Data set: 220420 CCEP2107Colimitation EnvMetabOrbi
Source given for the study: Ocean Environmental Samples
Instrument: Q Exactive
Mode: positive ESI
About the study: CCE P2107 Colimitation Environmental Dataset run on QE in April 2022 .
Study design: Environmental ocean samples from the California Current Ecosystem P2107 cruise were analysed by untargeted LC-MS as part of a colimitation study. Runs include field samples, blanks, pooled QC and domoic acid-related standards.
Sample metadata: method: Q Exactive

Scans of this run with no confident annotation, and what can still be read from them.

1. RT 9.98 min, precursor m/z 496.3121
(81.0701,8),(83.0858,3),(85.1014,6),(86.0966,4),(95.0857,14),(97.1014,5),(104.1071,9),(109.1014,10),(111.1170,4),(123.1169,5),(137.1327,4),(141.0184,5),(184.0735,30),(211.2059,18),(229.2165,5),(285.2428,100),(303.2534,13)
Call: By mass alone: 123.1169 C9H15+, 109.1014 C8H13+, 104.1071 C5H14NO+, 97.1014 C7H13+, 95.0857 C7H11+, 85.1014 C6H13+, 81.0701 C6H9+.

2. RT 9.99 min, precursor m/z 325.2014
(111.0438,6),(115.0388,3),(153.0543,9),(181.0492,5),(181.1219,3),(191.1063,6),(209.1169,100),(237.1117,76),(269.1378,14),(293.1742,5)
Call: Ion C18H29O5+, likely [M+H]+ of C18H28O5; structure open.
Peak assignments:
  111.0438: C6H7O2+
  153.0543: C8H9O3+
  181.0492: C9H9O4+
  191.1063: C12H15O2+
  209.1169: C12H17O3+
  237.1117: C13H17O4+ (C5H12O lost)
  269.1378: C14H21O5+ (C4H8 lost)
  293.1742: C17H25O4+ (CH4O lost)

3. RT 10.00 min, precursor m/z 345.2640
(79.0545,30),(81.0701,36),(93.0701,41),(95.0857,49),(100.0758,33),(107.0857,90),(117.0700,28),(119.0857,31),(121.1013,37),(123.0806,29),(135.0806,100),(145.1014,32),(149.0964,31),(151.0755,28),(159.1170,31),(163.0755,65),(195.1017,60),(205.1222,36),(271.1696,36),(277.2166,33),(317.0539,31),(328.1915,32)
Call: Ion C19H37O5+, likely [M+H]+ of C19H36O5; structure open.
Peak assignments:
  79.0545: C6H7+
  81.0701: C6H9+
  93.0701: C7H9+
  95.0857: C7H11+
  107.0857: C8H11+
  117.0700: C9H9+
  119.0857: C9H11+
  121.1013: C9H13+
  123.0806: C8H11O+
  135.0806: C9H11O+
  149.0964: C10H13O+
  151.0755: C9H11O2+
  159.1170: C12H15+
  163.0755: C10H11O2+
  277.2166: C18H29O2+ (CH8O3 lost)

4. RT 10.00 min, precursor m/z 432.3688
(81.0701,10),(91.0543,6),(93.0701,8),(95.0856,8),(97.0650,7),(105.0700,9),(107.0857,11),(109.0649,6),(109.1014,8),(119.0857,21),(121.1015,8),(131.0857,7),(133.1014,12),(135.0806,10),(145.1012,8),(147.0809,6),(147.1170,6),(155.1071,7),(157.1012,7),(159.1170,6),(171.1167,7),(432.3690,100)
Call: Best ion formula, uncertain: C24H50NO5+.
Peak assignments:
  81.0701: C6H9+
  91.0543: C7H7+
  93.0701: C7H9+
  95.0856: C7H11+
  97.0650: C6H9O+
  105.0700: C8H9+
  107.0857: C8H11+
  109.0649: C7H9O+
  109.1014: C8H13+
  119.0857: C9H11+
  121.1015: C9H13+
  131.0857: C10H11+
  133.1014: C10H13+
  135.0806: C9H11O+
  147.0809: C10H11O+
  147.1170: C11H15+
  155.1071: C9H15O2+
  157.1012: C12H13+
  159.1170: C12H15+
  171.1167: C13H15+
  432.3690: precursor

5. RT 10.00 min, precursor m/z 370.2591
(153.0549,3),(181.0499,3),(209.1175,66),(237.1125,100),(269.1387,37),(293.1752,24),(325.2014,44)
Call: Best ion formula, uncertain: C20H36NO5+.
Peak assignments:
  209.1175: C12H17O3+
  269.1387: C14H21O5+
  293.1752: C17H25O4+ (C3H11NO lost)
  325.2014: C18H29O5+ (C2H7N lost)

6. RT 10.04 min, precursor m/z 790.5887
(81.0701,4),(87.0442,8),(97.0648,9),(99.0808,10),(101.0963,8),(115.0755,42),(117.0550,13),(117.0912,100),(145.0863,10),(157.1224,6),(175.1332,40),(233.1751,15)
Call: Likely CC(O)COC(C)COC(C)COC(C)COC(C)COC(C)COC(C)COC(C)COC(C)COC(C)COC(C)COC(C)COC(C)CO (C39H80O14, [M+NH4]+). Likely class: Organooxygen compounds.
Candidates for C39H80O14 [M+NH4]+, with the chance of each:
  CC(O)COC(C)COC(C)COC(C)COC(C)COC(C)COC(C)COC(C)COC(C)COC(C)COC(C)COC(C)COC(C)CO: 0.74
  other: 0.26
Peak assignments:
  81.0701: C6H9+
  87.0442: C4H7O2+
  97.0648: C6H9O+
  99.0808: C6H11O+
  101.0963: C6H13O+
  115.0755: C6H11O2+
  117.0550: C5H9O3+
  117.0912: C6H13O2+
  157.1224: C9H17O2+
  175.1332: C9H19O3+
  233.1751: C12H25O4+

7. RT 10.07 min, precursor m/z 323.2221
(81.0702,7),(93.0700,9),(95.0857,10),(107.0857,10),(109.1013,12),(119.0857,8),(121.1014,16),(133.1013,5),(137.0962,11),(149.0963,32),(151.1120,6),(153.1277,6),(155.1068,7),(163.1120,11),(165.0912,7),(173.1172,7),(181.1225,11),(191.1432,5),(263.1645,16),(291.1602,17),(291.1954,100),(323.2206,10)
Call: A weak lead: FA 18:4;O2 methyl ester, C19H30O4, [M+H]+.
Peak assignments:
  81.0702: C6H9+
  93.0700: C7H9+
  95.0857: C7H11+
  107.0857: C8H11+
  109.1013: C8H13+
  119.0857: C9H11+
  121.1014: C9H13+
  133.1013: C10H13+
  137.0962: C9H13O+
  149.0963: C10H13O+
  151.1120: C10H15O+
  153.1277: C10H17O+
  155.1068: C9H15O2+
  163.1120: C11H15O+
  165.0912: C10H13O2+
  173.1172: C9H17O3+
  181.1225: C11H17O2+
  191.1432: C13H19O+
  263.1645: C16H23O3+ (C3H8O lost)
  291.1954: C18H27O3+ (CH4O lost)
  323.2206: precursor

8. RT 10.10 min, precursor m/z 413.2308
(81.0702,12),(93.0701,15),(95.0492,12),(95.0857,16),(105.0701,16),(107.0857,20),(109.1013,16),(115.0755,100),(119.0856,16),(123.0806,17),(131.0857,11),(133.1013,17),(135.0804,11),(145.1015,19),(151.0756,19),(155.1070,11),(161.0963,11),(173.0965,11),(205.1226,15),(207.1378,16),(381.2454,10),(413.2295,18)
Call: Best ion formula, uncertain: C23H34NaO5+. This ion alone may not settle the call.
Peak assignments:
  81.0702: C6H9+
  93.0701: C7H9+
  95.0492: C6H7O+
  95.0857: C7H11+
  105.0701: C8H9+
  107.0857: C8H11+
  109.1013: C8H13+
  115.0755: C6H11O2+
  119.0856: C9H11+
  123.0806: C8H11O+
  131.0857: C10H11+
  133.1013: C10H13+
  135.0804: C9H11O+
  151.0756: C9H11O2+
  155.1070: C9H15O2+
  161.0963: C11H13O+
  173.0965: C12H13O+
  205.1226: C13H17O2+
  207.1378: C13H19O2+
  413.2295: precursor

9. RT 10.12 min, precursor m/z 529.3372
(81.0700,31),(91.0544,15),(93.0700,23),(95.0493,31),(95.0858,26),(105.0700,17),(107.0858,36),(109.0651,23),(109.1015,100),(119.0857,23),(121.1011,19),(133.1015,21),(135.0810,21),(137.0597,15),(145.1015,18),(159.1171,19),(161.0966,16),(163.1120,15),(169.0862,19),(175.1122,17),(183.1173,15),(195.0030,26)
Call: Best ion formula, uncertain: C28H49O9+.
Peak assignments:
  81.0700: C6H9+
  91.0544: C7H7+
  93.0700: C7H9+
  95.0493: C6H7O+
  95.0858: C7H11+
  105.0700: C8H9+
  107.0858: C8H11+
  109.0651: C7H9O+
  109.1015: C8H13+
  119.0857: C9H11+
  121.1011: C9H13+
  133.1015: C10H13+
  135.0810: C9H11O+
  137.0597: C8H9O2+
  159.1171: C12H15+
  161.0966: C11H13O+
  163.1120: C11H15O+
  169.0862: C9H13O3+
  175.1122: C12H15O+
  183.1173: C14H15+

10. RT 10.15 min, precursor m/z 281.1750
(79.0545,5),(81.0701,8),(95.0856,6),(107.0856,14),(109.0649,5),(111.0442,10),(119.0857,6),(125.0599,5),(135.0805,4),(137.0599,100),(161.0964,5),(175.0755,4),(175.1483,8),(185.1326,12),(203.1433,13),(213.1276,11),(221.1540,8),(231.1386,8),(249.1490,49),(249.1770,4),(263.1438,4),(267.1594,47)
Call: Ion C16H25O4+, likely [M+H]+ of C16H24O4; structure open.
Peak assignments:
  79.0545: C6H7+
  81.0701: C6H9+
  95.0856: C7H11+
  107.0856: C8H11+
  109.0649: C7H9O+
  111.0442: C6H7O2+
  119.0857: C9H11+
  125.0599: C7H9O2+
  137.0599: C8H9O2+
  161.0964: C11H13O+
  175.1483: C13H19+
  185.1326: C14H17+ (C2H8O4 lost)
  203.1433: C14H19O+ (C2H6O3 lost)
  213.1276: C15H17O+ (CH8O3 lost)
  221.1540: C14H21O2+ (C2H4O2 lost)
  231.1386: C15H19O2+ (CH6O2 lost)
  249.1490: C15H21O3+ (CH4O lost)
  267.1594: C15H23O4+ (CH2 lost)

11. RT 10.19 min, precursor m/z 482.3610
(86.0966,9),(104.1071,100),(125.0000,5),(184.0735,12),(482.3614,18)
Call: Likely the lipid LPC O-16:0 (C24H52NO6P, [M+H]+).
Peak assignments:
  86.0966: C5H12N+
  104.1071: C5H14NO+
  125.0000: C2H6O4P+
  184.0735: C5H15NO4P+
  482.3614: precursor

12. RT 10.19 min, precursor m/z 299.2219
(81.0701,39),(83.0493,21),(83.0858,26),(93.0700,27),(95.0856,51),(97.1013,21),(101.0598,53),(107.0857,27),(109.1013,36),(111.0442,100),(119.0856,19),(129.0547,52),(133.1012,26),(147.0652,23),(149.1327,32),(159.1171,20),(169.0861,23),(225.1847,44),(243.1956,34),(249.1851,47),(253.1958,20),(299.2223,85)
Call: Ion C17H31O4+, likely [M+H]+ of C17H30O4; structure open. Likely class: Fatty Acyls.
Peak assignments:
  81.0701: C6H9+
  83.0493: C5H7O+
  83.0858: C6H11+
  93.0700: C7H9+
  95.0856: C7H11+
  97.1013: C7H13+
  101.0598: C5H9O2+
  107.0857: C8H11+
  109.1013: C8H13+
  111.0442: C6H7O2+
  119.0856: C9H11+
  129.0547: C6H9O3+
  133.1012: C10H13+
  147.0652: C6H11O4+
  149.1327: C11H17+
  159.1171: C12H15+
  169.0861: C9H13O3+
  225.1847: C14H25O2+ (C3H6O2 lost)
  243.1956: C14H27O3+ (C3H4O lost)
  249.1851: C16H25O2+ (CH6O2 lost)
  299.2223: precursor

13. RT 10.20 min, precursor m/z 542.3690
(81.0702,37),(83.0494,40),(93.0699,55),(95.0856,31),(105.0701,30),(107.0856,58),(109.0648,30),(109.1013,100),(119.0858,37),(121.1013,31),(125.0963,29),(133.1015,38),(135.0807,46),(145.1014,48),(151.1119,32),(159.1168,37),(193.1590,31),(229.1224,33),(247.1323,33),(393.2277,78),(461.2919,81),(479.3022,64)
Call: Ion C29H52NO8+, likely [M+NH4]+ of C29H48O8; structure open.
Peak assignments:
  81.0702: C6H9+
  83.0494: C5H7O+
  93.0699: C7H9+
  95.0856: C7H11+
  105.0701: C8H9+
  107.0856: C8H11+
  109.0648: C7H9O+
  109.1013: C8H13+
  119.0858: C9H11+
  121.1013: C9H13+
  125.0963: C8H13O+
  133.1015: C10H13+
  135.0807: C9H11O+
  151.1119: C10H15O+
  159.1168: C12H15+
  193.1590: C13H21O+
  229.1224: C15H17O2+
  247.1323: C15H19O3+
  479.3022: C27H43O7+ (C2H9NO lost)

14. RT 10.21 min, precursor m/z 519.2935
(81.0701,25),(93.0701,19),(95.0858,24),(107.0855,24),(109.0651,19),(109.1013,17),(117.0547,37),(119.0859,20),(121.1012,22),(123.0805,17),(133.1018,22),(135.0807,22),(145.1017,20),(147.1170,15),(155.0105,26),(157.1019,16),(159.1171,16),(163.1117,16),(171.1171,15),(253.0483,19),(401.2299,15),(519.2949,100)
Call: Ion C27H44NaO8+, likely [M+Na]+ of C27H44O8; structure open. This scan alone may not settle the call.
Peak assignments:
  81.0701: C6H9+
  93.0701: C7H9+
  95.0858: C7H11+
  107.0855: C8H11+
  109.0651: C7H9O+
  109.1013: C8H13+
  117.0547: C5H9O3+
  119.0859: C9H11+
  121.1012: C9H13+
  123.0805: C8H11O+
  133.1018: C10H13+
  135.0807: C9H11O+
  147.1170: C11H15+
  157.1019: C12H13+
  159.1171: C12H15+
  163.1117: C11H15O+
  171.1171: C13H15+
  401.2299: C22H34NaO5+
  519.2949: precursor

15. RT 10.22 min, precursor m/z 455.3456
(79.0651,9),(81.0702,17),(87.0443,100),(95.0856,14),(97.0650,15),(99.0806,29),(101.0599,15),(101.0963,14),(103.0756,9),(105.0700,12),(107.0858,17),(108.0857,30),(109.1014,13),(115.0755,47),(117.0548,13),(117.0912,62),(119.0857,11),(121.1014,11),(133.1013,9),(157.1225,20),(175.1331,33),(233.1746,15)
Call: By mass alone: 157.1225 C9H17O2+, 133.1013 C10H13+, 121.1014 C9H13+, 119.0857 C9H11+, 117.0912 C6H13O2+, 117.0548 C5H9O3+, 115.0755 C6H11O2+, 109.1014 C8H13+, 107.0858 C8H11+, 105.0700 C8H9+, 103.0756 C5H11O2+, 101.0963 C6H13O+, 101.0599 C5H9O2+, 99.0806 C6H11O+, 97.0650 C6H9O+, 95.0856 C7H11+, 87.0443 C4H7O2+, 81.0702 C6H9+.

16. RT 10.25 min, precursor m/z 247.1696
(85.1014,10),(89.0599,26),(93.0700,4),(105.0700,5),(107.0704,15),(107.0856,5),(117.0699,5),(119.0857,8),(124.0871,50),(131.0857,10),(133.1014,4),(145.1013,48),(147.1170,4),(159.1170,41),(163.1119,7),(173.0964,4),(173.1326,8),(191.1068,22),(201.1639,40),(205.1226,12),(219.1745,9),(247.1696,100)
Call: The ion is C16H23O2+.
Peak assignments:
  85.1014: C6H13+
  93.0700: C7H9+
  105.0700: C8H9+
  107.0856: C8H11+
  117.0699: C9H9+
  119.0857: C9H11+
  131.0857: C10H11+
  133.1014: C10H13+
  147.1170: C11H15+
  159.1170: C12H15+ (C4H8O2 lost)
  163.1119: C11H15O+ (C5H8O lost)
  173.0964: C12H13O+ (C4H10O lost)
  173.1326: C13H17+ (C3H6O2 lost)
  191.1068: C12H15O2+ (C4H8 lost)
  201.1639: C15H21+ (CH2O2 lost)
  205.1226: C13H17O2+ (C3H6 lost)
  219.1745: C15H23O+ (CO lost)
  247.1696: precursor

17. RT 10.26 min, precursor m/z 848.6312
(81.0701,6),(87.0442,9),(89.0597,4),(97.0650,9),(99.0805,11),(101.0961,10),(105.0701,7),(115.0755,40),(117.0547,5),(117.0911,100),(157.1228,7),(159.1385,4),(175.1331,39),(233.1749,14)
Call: Likely CC(O)COC(C)COC(C)COC(C)COC(C)COC(C)COC(C)COC(C)COC(C)COC(C)COC(C)COC(C)COC(C)COC(C)CO (C42H86O15, [M+NH4]+).
Candidates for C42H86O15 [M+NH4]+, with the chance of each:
  CC(O)COC(C)COC(C)COC(C)COC(C)COC(C)COC(C)COC(C)COC(C)COC(C)COC(C)COC(C)COC(C)COC(C)CO: 0.78
  other: 0.22
Peak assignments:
  81.0701: C6H9+
  87.0442: C4H7O2+
  89.0597: C4H9O2+ from *COC(C)CO
  97.0650: C6H9O+
  99.0805: C6H11O+
  101.0961: C6H13O+
  105.0701: C8H9+
  115.0755: C6H11O2+
  117.0547: C5H9O3+
  117.0911: C6H13O2+
  157.1228: C9H17O2+
  175.1331: C9H19O3+
  233.1749: C12H25O4+

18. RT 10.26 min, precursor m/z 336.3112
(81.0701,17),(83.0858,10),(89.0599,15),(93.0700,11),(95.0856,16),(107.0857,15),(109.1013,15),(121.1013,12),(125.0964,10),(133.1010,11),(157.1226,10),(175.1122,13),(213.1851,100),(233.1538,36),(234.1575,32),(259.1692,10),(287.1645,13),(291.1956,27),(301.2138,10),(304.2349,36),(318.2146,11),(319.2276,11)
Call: Best ion formula, uncertain: C18H42NO4+. This scan alone may not settle the call. Some main peaks are unassigned, so the spectrum may be mixed.

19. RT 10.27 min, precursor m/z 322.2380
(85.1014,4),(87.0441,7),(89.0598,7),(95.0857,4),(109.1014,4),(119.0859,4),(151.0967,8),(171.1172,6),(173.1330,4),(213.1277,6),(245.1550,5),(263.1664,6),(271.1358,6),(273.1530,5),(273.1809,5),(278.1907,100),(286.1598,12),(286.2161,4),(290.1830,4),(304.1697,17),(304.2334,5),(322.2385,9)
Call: Ion C19H32NO3+, likely [M+NH4]+ of C19H28O3; structure open. Some main peaks are unassigned, so the spectrum may be mixed.

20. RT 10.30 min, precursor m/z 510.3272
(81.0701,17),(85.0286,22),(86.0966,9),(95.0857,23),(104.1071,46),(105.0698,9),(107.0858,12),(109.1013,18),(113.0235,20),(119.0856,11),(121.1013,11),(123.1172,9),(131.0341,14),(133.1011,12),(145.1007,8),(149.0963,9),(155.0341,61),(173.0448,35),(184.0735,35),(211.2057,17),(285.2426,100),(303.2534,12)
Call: By mass alone: 173.0448 C7H9O5+, 155.0341 C7H7O4+, 149.0963 C10H13O+, 133.1011 C10H13+, 131.0341 C5H7O4+, 123.1172 C9H15+, 121.1013 C9H13+, 119.0856 C9H11+, 113.0235 C5H5O3+, 109.1013 C8H13+, 107.0858 C8H11+, 105.0698 C8H9+, 104.1071 C5H14NO+, 95.0857 C7H11+, 86.0966 C5H12N+, 85.0286 C4H5O2+, 81.0701 C6H9+.

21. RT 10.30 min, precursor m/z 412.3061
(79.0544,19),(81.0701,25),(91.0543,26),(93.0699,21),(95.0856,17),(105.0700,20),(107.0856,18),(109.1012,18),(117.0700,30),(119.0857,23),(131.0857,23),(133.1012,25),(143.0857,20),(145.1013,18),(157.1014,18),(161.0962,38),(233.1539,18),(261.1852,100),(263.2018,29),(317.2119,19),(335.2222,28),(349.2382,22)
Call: Best ion formula, uncertain: C23H42NO5+.
Peak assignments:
  79.0544: C6H7+
  81.0701: C6H9+
  91.0543: C7H7+
  93.0699: C7H9+
  95.0856: C7H11+
  105.0700: C8H9+
  107.0856: C8H11+
  109.1012: C8H13+
  117.0700: C9H9+
  119.0857: C9H11+
  131.0857: C10H11+
  133.1012: C10H13+
  143.0857: C11H11+
  157.1014: C12H13+
  161.0962: C11H13O+
  263.2018: C17H27O2+
  317.2119: C20H29O3+ (C3H13NO2 lost)
  335.2222: C20H31O4+ (C3H11NO lost)
  349.2382: C21H33O4+ (C2H9NO lost)

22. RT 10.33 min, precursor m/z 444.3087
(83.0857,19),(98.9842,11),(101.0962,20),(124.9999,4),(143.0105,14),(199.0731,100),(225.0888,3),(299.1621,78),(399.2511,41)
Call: Ion C20H47NO7P+, likely [M+NH4]+ of C20H43O7P; structure open.
Candidates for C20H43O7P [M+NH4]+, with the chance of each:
  CCCCCCOCCOP(=O)(OCCOCCCC)OCCOCCCC (in silico): 0.10
  other: 0.90
Peak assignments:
  83.0857: C6H11+
  98.9842: H4O4P+
  101.0962: C6H13O+
  124.9999: C2H6O4P+
  143.0105: C2H8O5P+
  199.0731: C6H16O5P+
  299.1621: C12H28O6P+
  399.2511: C18H40O7P+ (C2H7N lost)
